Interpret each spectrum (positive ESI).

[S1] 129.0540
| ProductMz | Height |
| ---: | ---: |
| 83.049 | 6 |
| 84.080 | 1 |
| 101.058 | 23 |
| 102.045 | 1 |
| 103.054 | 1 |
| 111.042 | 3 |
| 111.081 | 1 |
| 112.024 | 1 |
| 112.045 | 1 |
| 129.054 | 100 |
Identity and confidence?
The ion is C6H9O3+. This scan alone may not settle the call. It comes off at 49 s.

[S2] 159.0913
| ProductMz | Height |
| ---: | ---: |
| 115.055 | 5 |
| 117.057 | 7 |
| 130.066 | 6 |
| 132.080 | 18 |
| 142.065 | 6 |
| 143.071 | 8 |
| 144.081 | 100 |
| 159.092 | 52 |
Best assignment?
Tentative composition C10H11N2+. This scan alone may not settle the call. It comes off at 50 s.

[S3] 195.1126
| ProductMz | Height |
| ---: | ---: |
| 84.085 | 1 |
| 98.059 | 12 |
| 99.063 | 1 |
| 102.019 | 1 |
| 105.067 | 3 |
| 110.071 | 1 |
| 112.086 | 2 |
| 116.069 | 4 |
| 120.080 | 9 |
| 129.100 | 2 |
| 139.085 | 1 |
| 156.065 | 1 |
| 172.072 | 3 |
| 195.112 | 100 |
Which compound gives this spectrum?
Tentative composition C10H15N2O2+. It comes off at 55 s.
Peak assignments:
98.059 C5H8NO+
105.067 C3H9N2O2+
116.069 C5H10NO2+
195.112 C10H15N2O2+ precursor

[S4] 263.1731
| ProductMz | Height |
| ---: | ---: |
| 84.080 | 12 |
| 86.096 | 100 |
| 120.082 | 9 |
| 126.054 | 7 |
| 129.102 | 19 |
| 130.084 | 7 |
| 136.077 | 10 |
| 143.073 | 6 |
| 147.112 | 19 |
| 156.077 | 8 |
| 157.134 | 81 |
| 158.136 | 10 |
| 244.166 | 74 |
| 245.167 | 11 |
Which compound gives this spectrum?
Small ions: 157.134 C8H17N2O+, 147.112 C6H15N2O2+, 86.096 C5H12N+, 84.080 C5H10N+. Commonly read as 86.096 (leucine or isoleucine immonium), though other structures fit. Formula: undetermined. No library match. It comes off at 56 s.

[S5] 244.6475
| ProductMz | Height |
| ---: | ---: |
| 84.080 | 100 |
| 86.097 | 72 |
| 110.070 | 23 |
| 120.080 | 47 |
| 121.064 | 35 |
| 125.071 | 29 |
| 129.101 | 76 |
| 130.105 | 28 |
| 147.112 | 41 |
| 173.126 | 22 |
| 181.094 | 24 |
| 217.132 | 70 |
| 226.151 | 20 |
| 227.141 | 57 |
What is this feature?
Formula: undetermined. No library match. It comes off at 57 s.

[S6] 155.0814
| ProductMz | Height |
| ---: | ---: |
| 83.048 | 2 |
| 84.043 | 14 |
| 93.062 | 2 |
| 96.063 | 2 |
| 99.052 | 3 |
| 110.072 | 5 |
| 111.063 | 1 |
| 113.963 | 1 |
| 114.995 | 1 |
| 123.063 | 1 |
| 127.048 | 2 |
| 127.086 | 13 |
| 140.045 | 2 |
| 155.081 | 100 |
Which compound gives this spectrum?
Ion C7H11N2O2+, likely [M+H]+ of C7H10N2O2; structure open. It comes off at 59 s.

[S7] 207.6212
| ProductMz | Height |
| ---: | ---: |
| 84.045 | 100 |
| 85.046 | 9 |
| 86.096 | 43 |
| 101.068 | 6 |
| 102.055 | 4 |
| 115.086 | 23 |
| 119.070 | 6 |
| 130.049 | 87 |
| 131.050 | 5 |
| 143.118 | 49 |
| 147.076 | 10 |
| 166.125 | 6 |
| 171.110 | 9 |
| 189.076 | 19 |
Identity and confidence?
Formula: undetermined. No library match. It comes off at 61 s.

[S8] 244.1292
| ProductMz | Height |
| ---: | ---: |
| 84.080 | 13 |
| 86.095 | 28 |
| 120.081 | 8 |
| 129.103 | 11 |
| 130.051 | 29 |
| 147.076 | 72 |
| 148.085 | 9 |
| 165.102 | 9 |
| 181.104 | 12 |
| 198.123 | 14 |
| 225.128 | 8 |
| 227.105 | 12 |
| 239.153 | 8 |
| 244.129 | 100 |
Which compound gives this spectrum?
Tentative composition C10H18N3O4+. Likely class: Carboxylic acids and derivatives. It comes off at 61 s.
Peak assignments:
84.080 C5H10N+
86.095 C5H12N+
129.103 C6H13N2O+
130.051 C8H6N2+•
147.076 C5H11N2O3+
165.102 C9H13N2O+
198.123 C9H16N3O2+
244.129 C10H18N3O4+ precursor

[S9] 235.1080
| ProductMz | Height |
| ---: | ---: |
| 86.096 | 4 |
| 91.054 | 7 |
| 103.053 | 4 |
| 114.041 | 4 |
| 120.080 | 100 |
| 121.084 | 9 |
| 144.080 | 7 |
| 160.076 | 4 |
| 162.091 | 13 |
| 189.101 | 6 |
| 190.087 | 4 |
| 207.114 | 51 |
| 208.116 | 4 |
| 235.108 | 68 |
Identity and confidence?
[M+H]+ of C12H14N2O3; a weak lead is CYCLO(-PHE-SER), O=C1NC(Cc2ccccc2)C(=O)NC1CO or something close to it. Likely class: Carboxylic acids and derivatives. It comes off at 62 s.
Structure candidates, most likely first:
CYCLO(-PHE-SER), O=C1NC(Cc2ccccc2)C(=O)NC1CO as [M+H]+ 0.59
Ser-phe, NC(CO)C(=O)NC(Cc1ccccc1)C(=O)O as [M+H-H2O]+ 0.06
not listed 0.35
Peak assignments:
91.054 C7H7+
144.080 C10H10N+
162.091 C10H12NO+
189.101 C11H13N2O+
207.114 C11H15N2O2+
235.108 C12H15N2O3+ precursor

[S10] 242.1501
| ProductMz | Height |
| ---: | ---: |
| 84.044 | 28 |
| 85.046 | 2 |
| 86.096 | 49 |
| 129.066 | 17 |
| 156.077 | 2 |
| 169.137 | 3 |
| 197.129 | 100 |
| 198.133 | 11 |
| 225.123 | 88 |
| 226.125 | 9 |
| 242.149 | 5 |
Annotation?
[M+H]+ of C11H19N3O3; a weak lead is CC(C)CC1NC(=O)C(CCC(N)=O)NC1=O or something close to it. Likely class: Carboxylic acids and derivatives. It comes off at 63 s.
Structure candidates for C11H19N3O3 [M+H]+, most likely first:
CC(C)CC1NC(=O)C(CCC(N)=O)NC1=O 0.63
3-(5-butan-2-yl-3,6-dioxopiperazin-2-yl)propanamide, CCC(C)C1NC(=O)C(CCC(N)=O)NC1=O (in silico) 0.03
not listed 0.34
Peak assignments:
84.044 C4H6NO+
86.096 C5H12N+
129.066 C5H9N2O2+
197.129 C10H17N2O2+
225.123 C11H17N2O3+
242.149 C11H20N3O3+ precursor

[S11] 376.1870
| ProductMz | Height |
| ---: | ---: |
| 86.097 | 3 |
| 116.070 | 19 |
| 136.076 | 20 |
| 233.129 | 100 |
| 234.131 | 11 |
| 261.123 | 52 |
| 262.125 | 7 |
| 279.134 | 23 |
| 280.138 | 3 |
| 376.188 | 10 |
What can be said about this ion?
Likely Pro-Tyr-Pro, O=C(NC(Cc1ccc(O)cc1)C(=O)N1CCCC1C(=O)O)C1CCCN1 or a close isomer (C19H25N3O5, [M+H]+). It comes off at 64 s.
Structure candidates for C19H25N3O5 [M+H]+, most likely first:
Pro-Tyr-Pro, O=C(NC(Cc1ccc(O)cc1)C(=O)N1CCCC1C(=O)O)C1CCCN1 0.74
not listed 0.26
Peak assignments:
116.070 C5H10NO2+
136.076 C8H10NO+
233.129 C13H17N2O2+
261.123 C14H17N2O3+
279.134 C14H19N2O4+
376.188 C19H26N3O5+ precursor

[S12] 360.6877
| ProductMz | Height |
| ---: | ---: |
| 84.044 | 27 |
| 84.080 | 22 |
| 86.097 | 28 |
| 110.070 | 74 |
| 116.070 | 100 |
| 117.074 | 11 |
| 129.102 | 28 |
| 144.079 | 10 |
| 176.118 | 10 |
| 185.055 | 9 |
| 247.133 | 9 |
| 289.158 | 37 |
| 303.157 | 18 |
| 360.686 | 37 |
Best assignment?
Small ions: 116.070 C5H10NO2+, 86.097 C5H12N+, 84.080 C5H10N+, 84.044 C4H6NO+. Commonly read as 86.097 (leucine or isoleucine immonium), 84.080 (lysine or pipecolate immonium), 84.044 (glutamate or glutamine fragment), though other structures fit. Formula: undetermined. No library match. It comes off at 65 s.

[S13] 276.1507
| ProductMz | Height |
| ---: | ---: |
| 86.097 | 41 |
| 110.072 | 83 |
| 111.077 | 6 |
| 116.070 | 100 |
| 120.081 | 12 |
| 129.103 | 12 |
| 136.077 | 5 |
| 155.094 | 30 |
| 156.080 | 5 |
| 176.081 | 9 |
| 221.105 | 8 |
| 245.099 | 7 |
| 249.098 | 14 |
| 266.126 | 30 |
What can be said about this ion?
Small ions: 129.103 C6H13N2O+, 86.097 C5H12N+. Commonly read as 86.097 (leucine or isoleucine immonium), though other structures fit. Formula: undetermined. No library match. It comes off at 66 s.

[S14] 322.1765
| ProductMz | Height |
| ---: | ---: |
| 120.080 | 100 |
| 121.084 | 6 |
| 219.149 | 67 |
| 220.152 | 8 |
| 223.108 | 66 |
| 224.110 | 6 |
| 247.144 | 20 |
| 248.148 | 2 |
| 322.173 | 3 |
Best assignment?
Likely Val-Phe-Gly, CC(C)C(N)C(=O)NC(Cc1ccccc1)C(=O)NCC(=O)O or a close isomer (C16H23N3O4, [M+H]+). Likely class: Polypeptides. It comes off at 67 s.
Structure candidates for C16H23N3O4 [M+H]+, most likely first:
Val-Phe-Gly, CC(C)C(N)C(=O)NC(Cc1ccccc1)C(=O)NCC(=O)O 0.79
not listed 0.21
Peak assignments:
219.149 C13H19N2O+
223.108 C11H15N2O3+
247.144 C14H19N2O2+
322.173 C16H24N3O4+ precursor

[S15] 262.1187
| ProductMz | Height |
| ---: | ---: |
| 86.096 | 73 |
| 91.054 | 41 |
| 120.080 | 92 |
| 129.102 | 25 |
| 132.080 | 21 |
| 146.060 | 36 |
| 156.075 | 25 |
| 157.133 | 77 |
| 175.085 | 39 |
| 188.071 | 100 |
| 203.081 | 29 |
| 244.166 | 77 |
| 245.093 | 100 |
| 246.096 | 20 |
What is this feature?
[M+H]+ of C13H15N3O3; a weak lead is Glycyl-tryptophan, NCC(=O)NC(Cc1c[nH]c2ccccc12)C(=O)O or something close to it. It comes off at 69 s.
Structure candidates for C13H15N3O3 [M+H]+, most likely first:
Glycyl-tryptophan, NCC(=O)NC(Cc1c[nH]c2ccccc12)C(=O)O 0.25
Trp-gly, NC(Cc1c[nH]c2ccccc12)C(=O)NCC(=O)O 0.06
not listed 0.69
Peak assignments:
86.096 C5H12N+
91.054 C7H7+
132.080 C9H10N+
146.060 C9H8NO+
175.085 C10H11N2O+
188.071 C11H10NO2+
203.081 C11H11N2O2+
245.093 C13H13N2O3+

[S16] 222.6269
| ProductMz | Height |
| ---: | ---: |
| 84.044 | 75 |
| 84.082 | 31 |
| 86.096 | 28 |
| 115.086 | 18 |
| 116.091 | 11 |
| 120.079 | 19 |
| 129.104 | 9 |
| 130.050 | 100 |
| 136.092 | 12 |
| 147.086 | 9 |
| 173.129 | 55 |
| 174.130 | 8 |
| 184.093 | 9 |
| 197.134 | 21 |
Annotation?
Formula: undetermined. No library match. It comes off at 70 s.

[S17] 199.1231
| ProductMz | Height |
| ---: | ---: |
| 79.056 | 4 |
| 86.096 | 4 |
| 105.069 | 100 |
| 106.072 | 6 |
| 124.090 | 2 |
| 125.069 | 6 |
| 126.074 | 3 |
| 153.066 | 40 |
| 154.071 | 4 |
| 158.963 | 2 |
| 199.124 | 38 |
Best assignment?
Ion C13H15N2+, likely [M+H]+ of C13H14N2; structure open. This scan alone may not settle the call. It comes off at 71 s.
Structure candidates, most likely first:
1-[(3-methylphenyl)methyl]pyridin-4-imine, Cc1cccc(Cn2ccc(=N)cc2)c1 as [M+H]+ 0.05
N-(2-ethylphenyl)-1-(1H-pyrrol-2-yl)methanimine, CCc1ccccc1N=Cc1ccc[nH]1 as [M+H]+ 0.04
1-[(3-methylphenyl)methyl]pyridin-1-ium-2-amine, Cc1cccc(C[n+]2ccccc2N)c1 as [M]+ 0.03
1-[(4-methylphenyl)methyl]pyridin-4-imine, Cc1ccc(Cn2ccc(=N)cc2)cc1 as [M+H]+ 0.03
not listed 0.85
Peak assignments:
105.069 C8H9+
199.124 C13H15N2+ precursor

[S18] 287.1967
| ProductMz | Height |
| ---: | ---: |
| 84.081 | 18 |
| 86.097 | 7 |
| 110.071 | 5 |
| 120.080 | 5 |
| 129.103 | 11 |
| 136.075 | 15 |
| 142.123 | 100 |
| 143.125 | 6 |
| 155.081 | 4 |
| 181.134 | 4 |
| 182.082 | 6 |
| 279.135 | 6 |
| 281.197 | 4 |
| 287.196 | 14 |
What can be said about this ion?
Ion C14H27N2O4+, likely [M+H]+ of C14H26N2O4; structure open. Likely class: Carboxylic acids and derivatives. It comes off at 71 s.
Peak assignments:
84.081 C5H10N+
86.097 C5H12N+
129.103 C6H13N2O+
136.075 C8H10NO+
142.123 C8H16NO+
155.081 C7H11N2O2+
181.134 C10H17N2O+
287.196 C14H27N2O4+ precursor

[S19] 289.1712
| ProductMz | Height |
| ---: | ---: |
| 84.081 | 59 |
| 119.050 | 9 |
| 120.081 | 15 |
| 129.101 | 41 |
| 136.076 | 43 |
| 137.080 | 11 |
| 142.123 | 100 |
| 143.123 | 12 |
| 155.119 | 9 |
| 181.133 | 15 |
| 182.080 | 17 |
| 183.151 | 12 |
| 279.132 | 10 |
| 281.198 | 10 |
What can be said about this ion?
Small ions: 142.123 C8H16NO+, 84.081 C5H10N+. Commonly read as 84.081 (lysine or pipecolate immonium), though other structures fit. Formula: undetermined. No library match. It comes off at 71 s.

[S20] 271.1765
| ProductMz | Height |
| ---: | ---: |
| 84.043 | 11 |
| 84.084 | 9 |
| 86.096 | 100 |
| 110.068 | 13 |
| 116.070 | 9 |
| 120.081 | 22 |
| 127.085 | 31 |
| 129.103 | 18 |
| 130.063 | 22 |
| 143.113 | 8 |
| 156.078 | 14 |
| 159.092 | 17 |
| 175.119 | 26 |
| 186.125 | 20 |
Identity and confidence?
Small ions: 129.103 C6H13N2O+, 116.070 C5H10NO2+, 86.096 C5H12N+. Commonly read as 86.096 (leucine or isoleucine immonium), though other structures fit. Formula: undetermined. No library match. It comes off at 73 s.

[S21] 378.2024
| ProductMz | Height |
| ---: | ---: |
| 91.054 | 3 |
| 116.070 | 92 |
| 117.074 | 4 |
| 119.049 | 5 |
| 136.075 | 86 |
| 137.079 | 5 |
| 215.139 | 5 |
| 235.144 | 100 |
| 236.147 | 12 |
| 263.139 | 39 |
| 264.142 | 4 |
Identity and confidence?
[M+H]+ of C19H27N3O5; a weak lead is Tyr-Val-Pro, CC(C)C(NC(=O)C(N)Cc1ccc(O)cc1)C(=O)N1CCCC1C(=O)O or something close to it. Likely class: Carboxylic acids and derivatives. It comes off at 76 s.
Structure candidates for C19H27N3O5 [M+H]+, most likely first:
Val-Tyr-Pro, CC(C)C(N)C(=O)NC(Cc1ccc(O)cc1)C(=O)N1CCCC1C(=O)O 0.27
Tyr-Val-Pro, CC(C)C(NC(=O)C(N)Cc1ccc(O)cc1)C(=O)N1CCCC1C(=O)O 0.20
not listed 0.53
Peak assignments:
116.070 C5H10NO2+
119.049 C8H7O+
136.075 C8H10NO+
215.139 C10H19N2O3+
235.144 C13H19N2O2+
263.139 C14H19N2O3+

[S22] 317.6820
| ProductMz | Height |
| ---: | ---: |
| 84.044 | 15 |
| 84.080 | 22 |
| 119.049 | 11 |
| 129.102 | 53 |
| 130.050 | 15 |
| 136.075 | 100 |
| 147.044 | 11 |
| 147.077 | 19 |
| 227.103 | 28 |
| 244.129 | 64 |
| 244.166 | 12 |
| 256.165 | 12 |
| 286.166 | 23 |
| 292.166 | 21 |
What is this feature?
Small ions: 84.080 C5H10N+, 84.044 C4H6NO+. Commonly read as 84.080 (lysine or pipecolate immonium), though other structures fit. Formula: undetermined. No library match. It comes off at 77 s.

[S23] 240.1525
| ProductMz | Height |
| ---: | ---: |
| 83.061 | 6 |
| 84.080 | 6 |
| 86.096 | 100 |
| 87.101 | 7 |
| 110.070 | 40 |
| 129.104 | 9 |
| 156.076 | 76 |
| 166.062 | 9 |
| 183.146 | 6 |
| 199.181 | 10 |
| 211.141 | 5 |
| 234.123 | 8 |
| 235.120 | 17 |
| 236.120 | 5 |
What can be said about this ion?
Small ions: 86.096 C5H12N+, 84.080 C5H10N+, 83.061 C4H7N2+. Commonly read as 86.096 (leucine or isoleucine immonium), though other structures fit. Formula: undetermined. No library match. It comes off at 78 s.

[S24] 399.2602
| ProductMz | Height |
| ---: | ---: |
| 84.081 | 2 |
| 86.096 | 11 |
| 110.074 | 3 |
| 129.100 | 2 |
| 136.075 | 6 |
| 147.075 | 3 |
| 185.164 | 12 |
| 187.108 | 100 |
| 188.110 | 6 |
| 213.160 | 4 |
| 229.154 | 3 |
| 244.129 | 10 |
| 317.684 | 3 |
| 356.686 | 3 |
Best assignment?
Ion C19H35N4O5+, likely [M+H]+ of C19H34N4O5; structure open. Likely class: Polypeptides. It comes off at 82 s.
Structure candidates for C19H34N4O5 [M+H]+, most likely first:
CCC(C)C(NC(=O)C(N)C(C)C)C(=O)N1CCCC1C(=O)NC(C)C(=O)O (in silico) 0.07
CC(C)CC(N)C(=O)NC(C(=O)N1CCCC1C(=O)NC(C)C(=O)O)C(C)C (in silico) 0.05
CCC(C)C(N)C(=O)NC(C(=O)N1CCCC1C(=O)NC(C)C(=O)O)C(C)C (in silico) 0.03
CC(C)CC(NC(=O)C(N)C(C)C)C(=O)N1CCCC1C(=O)NC(C)C(=O)O (in silico) 0.03
not listed 0.82
Peak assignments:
86.096 C5H12N+
136.075 C8H10NO+
185.164 C10H21N2O+
187.108 C8H15N2O3+
213.160 C11H21N2O2+
244.129 C10H18N3O4+

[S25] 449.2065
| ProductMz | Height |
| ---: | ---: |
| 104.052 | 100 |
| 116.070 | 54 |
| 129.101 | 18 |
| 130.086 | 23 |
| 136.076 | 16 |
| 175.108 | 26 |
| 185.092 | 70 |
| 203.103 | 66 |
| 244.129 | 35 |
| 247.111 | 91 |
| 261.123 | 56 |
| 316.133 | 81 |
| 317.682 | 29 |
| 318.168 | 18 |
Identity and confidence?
Likely CSCCC(NC(=O)C(NC(=O)C(N)C(C)O)C(C)O)C(=O)N1CCCC1C(=O)O or a close isomer (C18H32N4O7S, [M+H]+). It comes off at 83 s.
Structure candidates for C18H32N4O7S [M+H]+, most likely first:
CSCCC(NC(=O)C(NC(=O)C(N)C(C)O)C(C)O)C(=O)N1CCCC1C(=O)O 0.76
not listed 0.24
Peak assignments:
104.052 C4H10NS+
116.070 C5H10NO2+
129.101 C6H13N2O+
130.086 C6H12NO2+
136.076 C8H10NO+
175.108 C7H15N2O3+
185.092 C8H13N2O3+
203.103 C8H15N2O4+
244.129 C10H18N3O4+
247.111 C10H19N2O3S+
316.133 C13H22N3O4S+

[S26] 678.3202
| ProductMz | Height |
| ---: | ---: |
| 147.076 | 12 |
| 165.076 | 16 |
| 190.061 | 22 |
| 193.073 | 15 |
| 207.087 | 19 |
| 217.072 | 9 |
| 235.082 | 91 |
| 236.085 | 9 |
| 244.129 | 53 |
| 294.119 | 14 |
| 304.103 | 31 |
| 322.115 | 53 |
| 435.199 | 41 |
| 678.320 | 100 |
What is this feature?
Tentative composition C29H44N9O10+. It comes off at 83 s.
Peak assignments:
147.076 C5H11N2O3+
190.061 C9H8N3O2+
678.320 C29H44N9O10+ precursor

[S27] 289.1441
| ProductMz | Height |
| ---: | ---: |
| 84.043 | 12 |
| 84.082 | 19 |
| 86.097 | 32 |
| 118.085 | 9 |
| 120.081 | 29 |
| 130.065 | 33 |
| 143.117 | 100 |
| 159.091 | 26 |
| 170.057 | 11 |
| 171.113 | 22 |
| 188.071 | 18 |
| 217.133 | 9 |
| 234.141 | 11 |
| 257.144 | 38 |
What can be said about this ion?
Small ions: 159.091 C10H11N2+, 130.065 C9H8N+, 86.097 C5H12N+, 84.082 C5H10N+. Commonly read as 159.091 (tryptophan immonium), 130.065 (indole methylene), 86.097 (leucine or isoleucine immonium), though other structures fit. Formula: undetermined. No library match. It comes off at 88 s.

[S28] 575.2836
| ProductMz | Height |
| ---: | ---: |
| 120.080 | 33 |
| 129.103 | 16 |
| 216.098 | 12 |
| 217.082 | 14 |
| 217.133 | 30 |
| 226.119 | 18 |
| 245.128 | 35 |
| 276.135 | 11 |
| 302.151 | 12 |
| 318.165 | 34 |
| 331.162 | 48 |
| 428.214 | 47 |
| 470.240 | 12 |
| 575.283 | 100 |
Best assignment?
Ion C27H39N6O8+, likely [M+H]+ of C27H38N6O8; structure open. It comes off at 90 s.
Structure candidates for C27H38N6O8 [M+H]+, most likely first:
NC(=O)CCC(NC(=O)C1CCCN1C(=O)C1CCCN1C(=O)C(N)Cc1ccccc1)C(=O)NC(CO)C(=O)O 0.48
not listed 0.52
Peak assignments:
129.103 C6H13N2O+
216.098 C8H14N3O4+
217.133 C13H17N2O+
226.119 C10H16N3O3+
245.128 C14H17N2O2+
318.165 C13H24N3O6+
470.240 C24H32N5O5+
575.283 C27H39N6O8+ precursor

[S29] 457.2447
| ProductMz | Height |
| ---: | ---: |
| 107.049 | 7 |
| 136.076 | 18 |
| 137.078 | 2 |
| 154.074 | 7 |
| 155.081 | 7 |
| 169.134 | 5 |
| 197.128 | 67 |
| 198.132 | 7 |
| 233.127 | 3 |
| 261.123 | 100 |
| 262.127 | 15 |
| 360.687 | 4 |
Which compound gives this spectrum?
[M+H]+ of C24H32N4O5; a weak lead is Mabetailiamide, CC(C)C1NC(=O)C2CCCN2C(=O)C(Cc2ccc(O)cc2)NC(=O)C2CCCN2C1=O or something close to it. Likely class: Carboxylic acids and derivatives. It comes off at 91 s.
Structure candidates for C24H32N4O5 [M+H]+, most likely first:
Mabetailiamide, CC(C)C1NC(=O)C2CCCN2C(=O)C(Cc2ccc(O)cc2)NC(=O)C2CCCN2C1=O 0.60
not listed 0.40
Peak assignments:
107.049 C7H7O+
136.076 C8H10NO+
155.081 C7H11N2O2+
169.134 C9H17N2O+
197.128 C10H17N2O2+
261.123 C14H17N2O3+

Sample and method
Species named by the depositors: Homo sapiens
Acquired on: maXis
Study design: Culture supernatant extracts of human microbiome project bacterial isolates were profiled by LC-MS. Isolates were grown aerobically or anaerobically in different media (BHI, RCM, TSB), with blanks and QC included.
Strain: Staphylococcus aureus MRSA177
Method: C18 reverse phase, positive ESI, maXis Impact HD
Medium: tryptic soy broth
Setting: aerobic
Material: culture supernatant
Extract: SPE, 100% methanol elution
Project: HMP cultures full set
Accession: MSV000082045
